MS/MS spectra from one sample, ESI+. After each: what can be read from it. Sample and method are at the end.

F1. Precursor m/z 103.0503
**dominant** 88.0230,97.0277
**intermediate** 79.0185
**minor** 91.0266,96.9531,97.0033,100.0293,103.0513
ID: Ion formula probably C3H7N2O2+. Some main peaks are unassigned, so the spectrum may be mixed. Eluted at 347 s.

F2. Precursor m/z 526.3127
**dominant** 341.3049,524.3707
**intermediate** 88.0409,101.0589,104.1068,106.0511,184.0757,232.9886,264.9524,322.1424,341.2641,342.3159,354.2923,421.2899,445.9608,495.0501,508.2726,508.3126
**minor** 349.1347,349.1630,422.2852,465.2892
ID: A weak lead: LPS 18:0, C24H48NO9P, [M+H]+. Eluted at 352 s.

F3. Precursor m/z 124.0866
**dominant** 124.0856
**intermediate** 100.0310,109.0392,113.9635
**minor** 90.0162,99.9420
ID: Ion formula probably C6H10N3+. Eluted at 350 s.

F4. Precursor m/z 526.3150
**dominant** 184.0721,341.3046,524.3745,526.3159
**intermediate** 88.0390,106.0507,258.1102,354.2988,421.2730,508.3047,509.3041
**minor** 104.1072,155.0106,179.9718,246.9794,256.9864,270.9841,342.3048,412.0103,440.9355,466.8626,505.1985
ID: Ion formula C24H49NO9P+; adduct and structure open. Likely class: Glycerophospholipids. Confidence 1.00. Eluted at 348 s.
Assigned peaks: 526.3159 precursor | 508.3047 C24H47NO8P+ (H2O lost) | 421.2730 C21H42O6P+ | 354.2988 C21H40NO3+ | 341.3046 C21H41O3+ | 184.0721 C5H15NO4P+ | 155.0106 C3H8O5P+ | 106.0507 C3H8NO3+ | 104.1072 C5H14NO+ | 88.0390 C3H6NO2+

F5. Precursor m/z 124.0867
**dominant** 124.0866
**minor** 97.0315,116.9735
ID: Ion formula probably C6H10N3+. A better scan would help confirm this. Eluted at 353 s.

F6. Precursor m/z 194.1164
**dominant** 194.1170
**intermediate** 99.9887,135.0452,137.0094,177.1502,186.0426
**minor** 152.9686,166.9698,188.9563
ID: Ion formula probably C11H16NO2+. Eluted at 343 s.

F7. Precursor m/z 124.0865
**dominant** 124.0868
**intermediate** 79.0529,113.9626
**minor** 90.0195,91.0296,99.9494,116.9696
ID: C6H10N3+; most likely C6H9N3 as [M+H]+. No structure assigned. Eluted at 344 s.

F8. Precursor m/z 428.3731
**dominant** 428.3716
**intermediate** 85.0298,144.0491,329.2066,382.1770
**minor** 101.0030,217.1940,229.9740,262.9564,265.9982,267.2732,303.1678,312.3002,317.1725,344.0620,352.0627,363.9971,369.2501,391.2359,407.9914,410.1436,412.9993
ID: Ion formula probably C25H50NO4+. Eluted at 359 s.

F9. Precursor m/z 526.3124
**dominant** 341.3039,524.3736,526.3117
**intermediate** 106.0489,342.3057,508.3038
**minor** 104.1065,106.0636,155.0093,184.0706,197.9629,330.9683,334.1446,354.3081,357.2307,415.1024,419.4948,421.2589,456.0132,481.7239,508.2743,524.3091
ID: Likely the lipid LPS 18:0 (C24H48NO9P, [M+H]+). Confidence 0.75. Eluted at 350 s.
Assigned peaks: 526.3117 precursor | 508.3038 C24H47NO8P+ (H2O lost) | 421.2589 C24H37O6+ | 341.3039 C21H41O3+ | 155.0093 C3H8O5P+ | 106.0636 C7H8N+ | 106.0489 C3H8NO3+ | 104.1065 C5H14NO+

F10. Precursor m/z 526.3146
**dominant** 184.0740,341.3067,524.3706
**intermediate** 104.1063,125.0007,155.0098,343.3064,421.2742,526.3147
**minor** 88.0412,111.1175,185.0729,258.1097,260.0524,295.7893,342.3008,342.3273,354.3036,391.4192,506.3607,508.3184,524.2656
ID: Ion formula C24H49NO9P+; adduct and structure open. A better scan would help confirm this. Eluted at 347 s.

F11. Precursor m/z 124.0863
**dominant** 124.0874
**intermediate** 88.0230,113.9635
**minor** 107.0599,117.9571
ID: C6H10N3+; most likely C6H9N3 as [M+H]+. No structure assigned. Eluted at 359 s.

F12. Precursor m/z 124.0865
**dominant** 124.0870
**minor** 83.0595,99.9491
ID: Ion formula probably C6H10N3+. A better scan would help confirm this. Confidence 0.87. Eluted at 351 s.
Assigned peaks: 124.0870 precursor | 83.0595 C4H7N2+ (C2H3N lost)

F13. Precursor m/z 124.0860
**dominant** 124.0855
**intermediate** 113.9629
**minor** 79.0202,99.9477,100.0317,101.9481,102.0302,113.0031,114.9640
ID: Ion formula probably C6H10N3+. A better scan would help confirm this. Eluted at 358 s.

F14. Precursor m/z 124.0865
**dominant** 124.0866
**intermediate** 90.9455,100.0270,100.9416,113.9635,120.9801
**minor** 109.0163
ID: C6H10N3+; most likely C6H9N3 as [M+H]+. No structure assigned. Eluted at 358 s.

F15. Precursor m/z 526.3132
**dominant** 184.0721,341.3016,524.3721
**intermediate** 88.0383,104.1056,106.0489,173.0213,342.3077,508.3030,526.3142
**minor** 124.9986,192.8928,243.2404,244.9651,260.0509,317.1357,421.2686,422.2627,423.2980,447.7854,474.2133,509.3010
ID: Ion formula C24H49NO9P+; adduct and structure open. Confidence 1.00. Eluted at 346 s.
Assigned peaks: 526.3142 precursor | 508.3030 C24H47NO8P+ (H2O lost) | 422.2627 C20H41NO6P+ | 421.2686 C21H42O6P+ | 341.3016 C21H41O3+ | 317.1357 C11H26O8P+ | 260.0509 C6H15NO8P+ | 184.0721 C5H15NO4P+ | 173.0213 C3H10O6P+ | 124.9986 C2H6O4P+ | 106.0489 C3H8NO3+ | 104.1056 C5H14NO+ | 88.0383 C3H6NO2+

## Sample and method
Acquired on: maXis
This injection: run type: pooled QC
Project: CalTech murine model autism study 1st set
